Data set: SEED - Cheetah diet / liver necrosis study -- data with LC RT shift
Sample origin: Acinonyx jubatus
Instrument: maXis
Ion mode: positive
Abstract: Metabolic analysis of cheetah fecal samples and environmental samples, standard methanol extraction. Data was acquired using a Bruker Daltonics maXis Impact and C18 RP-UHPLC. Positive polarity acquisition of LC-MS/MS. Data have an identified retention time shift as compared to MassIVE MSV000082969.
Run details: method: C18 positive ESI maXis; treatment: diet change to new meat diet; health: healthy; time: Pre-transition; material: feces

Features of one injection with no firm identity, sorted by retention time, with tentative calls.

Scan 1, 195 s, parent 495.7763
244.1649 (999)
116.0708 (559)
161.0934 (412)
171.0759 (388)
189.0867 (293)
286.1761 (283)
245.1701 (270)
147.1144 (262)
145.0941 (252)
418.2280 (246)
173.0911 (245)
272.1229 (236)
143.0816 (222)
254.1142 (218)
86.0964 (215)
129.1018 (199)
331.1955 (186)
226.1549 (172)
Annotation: Fragments with one fitting formula: 171.0759 C7H11N2O3+, 143.0816 C6H11N2O2+, 116.0708 C5H10NO2+, 86.0964 C5H12N+. Possible markers: 86.0964 (leucine or isoleucine immonium). No confident formula. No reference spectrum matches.

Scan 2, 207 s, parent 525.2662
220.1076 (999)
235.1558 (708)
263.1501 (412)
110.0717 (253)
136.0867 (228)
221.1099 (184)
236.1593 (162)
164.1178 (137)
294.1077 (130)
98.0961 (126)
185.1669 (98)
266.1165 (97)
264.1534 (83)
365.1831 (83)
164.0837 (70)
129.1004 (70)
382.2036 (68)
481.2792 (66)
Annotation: Fragments with one fitting formula: 164.1178 C9H14N3+, 136.0867 C7H10N3+, 110.0717 C5H8N3+, 98.0961 C6H12N+. Possible markers: 110.0717 (histidine immonium). No confident formula. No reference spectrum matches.

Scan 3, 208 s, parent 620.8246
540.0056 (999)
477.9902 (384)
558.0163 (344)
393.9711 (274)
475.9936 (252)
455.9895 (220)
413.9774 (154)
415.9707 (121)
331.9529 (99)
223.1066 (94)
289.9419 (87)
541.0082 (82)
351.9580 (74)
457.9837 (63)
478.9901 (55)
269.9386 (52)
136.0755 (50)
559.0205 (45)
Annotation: Reads as inorganic or metal-containing ion. Estimated probability 0.80.

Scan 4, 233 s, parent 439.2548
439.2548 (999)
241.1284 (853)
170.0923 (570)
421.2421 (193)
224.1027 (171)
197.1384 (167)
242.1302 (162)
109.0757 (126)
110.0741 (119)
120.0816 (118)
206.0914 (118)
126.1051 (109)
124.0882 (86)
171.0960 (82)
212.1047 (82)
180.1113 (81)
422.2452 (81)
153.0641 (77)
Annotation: Fragments with one fitting formula: 170.0923 C7H12N3O2+, 109.0757 C6H9N2+. No confident formula. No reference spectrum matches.

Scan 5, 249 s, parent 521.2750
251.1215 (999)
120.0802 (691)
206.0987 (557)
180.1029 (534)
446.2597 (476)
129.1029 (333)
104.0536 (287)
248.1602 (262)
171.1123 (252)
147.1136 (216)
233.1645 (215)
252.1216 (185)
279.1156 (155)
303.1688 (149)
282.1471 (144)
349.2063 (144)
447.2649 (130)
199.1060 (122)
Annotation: Fragments with one fitting formula: 129.1029 C6H13N2O+. No confident formula. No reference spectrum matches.

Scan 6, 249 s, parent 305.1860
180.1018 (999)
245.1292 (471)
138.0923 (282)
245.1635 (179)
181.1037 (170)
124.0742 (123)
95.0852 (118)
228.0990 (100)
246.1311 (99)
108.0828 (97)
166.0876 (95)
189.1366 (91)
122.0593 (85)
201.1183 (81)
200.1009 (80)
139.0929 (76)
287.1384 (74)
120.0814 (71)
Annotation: The ion is C17H25N2O3+. A better scan would help confirm this. Estimated probability 0.95.
Peaks: 245.1292: C14H17N2O2+ (C3H8O lost) | 180.1018: C10H14NO2+ | 138.0923: C8H12NO+ | 122.0593: C7H8NO+ | 120.0814: C8H10N+ | 95.0852: C7H11+

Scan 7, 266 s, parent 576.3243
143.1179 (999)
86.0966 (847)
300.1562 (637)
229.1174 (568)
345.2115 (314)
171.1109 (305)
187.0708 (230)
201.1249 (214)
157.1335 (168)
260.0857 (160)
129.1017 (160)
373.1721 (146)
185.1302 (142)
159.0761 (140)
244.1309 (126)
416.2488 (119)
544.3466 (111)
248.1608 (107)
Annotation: Fragments with one fitting formula: 159.0761 C6H11N2O3+, 157.1335 C8H17N2O+, 143.1179 C7H15N2O+, 86.0966 C5H12N+. Possible markers: 86.0966 (leucine or isoleucine immonium). No confident formula. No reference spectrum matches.

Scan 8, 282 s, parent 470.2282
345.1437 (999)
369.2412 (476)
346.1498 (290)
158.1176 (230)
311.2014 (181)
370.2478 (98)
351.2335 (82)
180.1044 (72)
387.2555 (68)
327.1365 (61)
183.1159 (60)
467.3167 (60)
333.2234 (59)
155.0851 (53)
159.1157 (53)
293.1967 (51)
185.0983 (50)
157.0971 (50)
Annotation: Fragments with one fitting formula: 158.1176 C8H16NO2+, 155.0851 C12H11+. No confident formula. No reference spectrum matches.

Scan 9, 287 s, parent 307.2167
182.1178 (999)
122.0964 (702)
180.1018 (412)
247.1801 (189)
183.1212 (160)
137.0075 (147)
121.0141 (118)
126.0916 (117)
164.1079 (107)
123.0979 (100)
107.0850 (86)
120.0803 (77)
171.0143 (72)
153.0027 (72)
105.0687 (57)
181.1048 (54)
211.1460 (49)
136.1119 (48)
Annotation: Fragments with one fitting formula: 122.0964 C8H12N+, 120.0803 C8H10N+, 107.0850 C8H11+. No confident formula. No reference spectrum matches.

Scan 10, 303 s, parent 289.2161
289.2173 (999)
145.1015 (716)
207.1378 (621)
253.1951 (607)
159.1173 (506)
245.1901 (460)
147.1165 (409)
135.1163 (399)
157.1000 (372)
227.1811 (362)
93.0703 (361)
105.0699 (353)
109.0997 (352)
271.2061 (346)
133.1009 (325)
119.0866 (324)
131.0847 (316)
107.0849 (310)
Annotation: C19H29O2+; most likely C19H28O2 as [M+H]+. No structure assigned. Likely class: Steroids and steroid derivatives. Estimated probability 0.81.
Peaks: 289.2173: C19H29O2+ (precursor) | 271.2061: C19H27O+ (H2O lost) | 253.1951: C19H25+ (2 H2O lost) | 245.1901: C17H25O+ (C2H4O lost) | 207.1378: C13H19O2+ (C6H10 lost) | 159.1173: C12H15+ | 147.1165: C11H15+ | 145.1015: C11H13+ | 135.1163: C10H15+ | 133.1009: C10H13+ | 131.0847: C10H11+ | 107.0849: C8H11+ | 105.0699: C8H9+ | 93.0703: C7H9+

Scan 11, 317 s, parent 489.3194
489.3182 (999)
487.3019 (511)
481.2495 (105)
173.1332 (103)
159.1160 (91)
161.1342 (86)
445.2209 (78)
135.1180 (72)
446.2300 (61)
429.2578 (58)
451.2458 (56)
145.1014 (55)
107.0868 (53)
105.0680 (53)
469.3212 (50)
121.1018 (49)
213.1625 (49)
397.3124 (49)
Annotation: Tentative composition C27H46NaO6+.

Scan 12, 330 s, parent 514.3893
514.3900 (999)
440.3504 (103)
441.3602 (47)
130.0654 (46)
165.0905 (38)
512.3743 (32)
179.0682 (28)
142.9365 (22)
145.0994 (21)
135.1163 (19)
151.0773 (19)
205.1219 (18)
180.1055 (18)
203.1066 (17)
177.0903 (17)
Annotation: Tentative composition C32H52NO4+.

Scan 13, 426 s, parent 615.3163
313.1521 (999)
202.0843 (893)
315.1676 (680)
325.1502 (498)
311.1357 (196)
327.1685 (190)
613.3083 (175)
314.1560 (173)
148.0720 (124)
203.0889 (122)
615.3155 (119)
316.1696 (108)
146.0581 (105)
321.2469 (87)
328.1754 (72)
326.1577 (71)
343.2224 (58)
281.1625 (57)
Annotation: [M+Na]+ of C33H44N4O6; best candidate, uncertain: Urobilinogen, CCC1=C(C)C(Cc2[nH]c(Cc3[nH]c(CC4NC(=O)C(C)=C4CC)c(C)c3CCC(=O)O)c(CCC(=O)O)c2C)NC1=O. Likely class: Tetrapyrroles and derivatives. Estimated probability 0.54.
Peaks: 343.2224: C17H31N2O5+ | 328.1754: C16H26NO6+ | 327.1685: C17H24N2NaO3+ | 326.1577: C14H25NNaO6+ | 325.1502: C14H21N4O5+ | 313.1521: C16H22N2NaO3+ | 281.1625: C16H22N2NaO+ | 202.0843: C10H13NNaO2+ | 148.0720: C4H10N3O3+ | 146.0581: C7H9NNaO+
Structure candidates for C33H44N4O6 [M+Na]+, most likely first: Urobilinogen, CCC1=C(C)C(Cc2[nH]c(Cc3[nH]c(CC4NC(=O)C(C)=C4CC)c(C)c3CCC(=O)O)c(CCC(=O)O)c2C)NC1=O, p=0.54 | CCC1=C(C)C(Cc2[nH]c(Cc3[nH]c(CC4NC(=O)C(CC)=C4C)c(C)c3CCC(=O)O)c(CCC(=O)O)c2C)NC1=O, p=0.16 | none of these, p=0.30
